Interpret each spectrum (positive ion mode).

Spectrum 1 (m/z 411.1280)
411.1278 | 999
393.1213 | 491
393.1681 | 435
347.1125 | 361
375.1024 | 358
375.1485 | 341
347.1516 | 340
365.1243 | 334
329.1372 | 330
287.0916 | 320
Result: Tentative composition C19H23O10+. (p = 0.72). RT 240 s.
Fragment ions: 411.1278 C19H23O10+ precursor | 365.1243 C18H21O8+ (loss of CH2O2) | 347.1125 C18H19O7+ (loss of CH2O2 + H2O) | 287.0916 C16H15O5+

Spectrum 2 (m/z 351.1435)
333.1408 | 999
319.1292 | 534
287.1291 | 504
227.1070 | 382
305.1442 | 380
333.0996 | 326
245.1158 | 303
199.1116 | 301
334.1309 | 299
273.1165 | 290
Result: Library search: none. No confident formula. RT 236 s.

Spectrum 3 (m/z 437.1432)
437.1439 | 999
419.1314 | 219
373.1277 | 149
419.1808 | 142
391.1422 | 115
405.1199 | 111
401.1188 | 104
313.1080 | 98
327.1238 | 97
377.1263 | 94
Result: Ion formula C21H25O10+; adduct and structure open. (p = 0.93). RT 241 s.
Fragment ions: 437.1439 C21H25O10+ precursor | 373.1277 C20H21O7+ (loss of CH2O2 + H2O) | 327.1238 C19H19O5+ | 313.1080 C18H17O5+

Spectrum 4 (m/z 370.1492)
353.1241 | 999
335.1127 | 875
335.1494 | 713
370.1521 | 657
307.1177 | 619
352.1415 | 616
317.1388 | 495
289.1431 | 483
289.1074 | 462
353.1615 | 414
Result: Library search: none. No confident formula. Losses from the precursor: NH3 to 353.1241, H2O + NH3 to 335.1127. RT 244 s.

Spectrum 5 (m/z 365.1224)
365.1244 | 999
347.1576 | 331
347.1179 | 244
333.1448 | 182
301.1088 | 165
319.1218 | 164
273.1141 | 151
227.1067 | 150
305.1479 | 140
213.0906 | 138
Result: Probably not a sample metabolite as such: calcium adduct ion, CaC16H25N2O3S+. (p = 0.71). RT 235 s.

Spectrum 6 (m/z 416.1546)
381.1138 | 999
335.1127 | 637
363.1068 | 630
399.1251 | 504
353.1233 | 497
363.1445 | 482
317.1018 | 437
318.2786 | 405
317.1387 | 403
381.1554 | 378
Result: Ion C18H26NO10+, likely [M+NH4]+ of C18H22O10; structure open. (p = 0.97). RT 230 s.
Fragment ions: 363.1068 C18H19O8+ (loss of 2 H2O + NH3) | 353.1233 C17H21O8+ (loss of CH5NO2) | 335.1127 C17H19O7+ (loss of CH7NO3) | 317.1018 C17H17O6+ (loss of CH9NO4)

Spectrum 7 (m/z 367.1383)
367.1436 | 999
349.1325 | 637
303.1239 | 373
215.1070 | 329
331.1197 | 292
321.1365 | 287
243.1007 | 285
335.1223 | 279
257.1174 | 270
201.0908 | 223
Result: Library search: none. No confident formula. RT 241 s.

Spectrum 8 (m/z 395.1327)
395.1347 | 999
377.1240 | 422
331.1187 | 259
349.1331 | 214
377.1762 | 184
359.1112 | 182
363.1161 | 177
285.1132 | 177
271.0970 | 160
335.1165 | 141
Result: Ion C19H23O9+, likely [M+H]+ of C19H22O9; structure open. (p = 0.85). RT 232 s.
Fragment ions: 395.1347 C19H23O9+ precursor | 377.1240 C19H21O8+ (loss of H2O) | 331.1187 C18H19O6+ (loss of CH2O2 + H2O) | 271.0970 C16H15O4+

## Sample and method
Source given for the study: environmental samples
Mass spectrometer: Q Exactive
Study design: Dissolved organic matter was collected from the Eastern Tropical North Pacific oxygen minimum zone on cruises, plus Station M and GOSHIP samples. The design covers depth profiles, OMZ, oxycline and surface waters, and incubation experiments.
Extract: solid phase extraction (PPL), methanol
Material: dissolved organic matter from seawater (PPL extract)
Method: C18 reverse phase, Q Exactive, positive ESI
Project: Lab ETNP 2017 and 2018
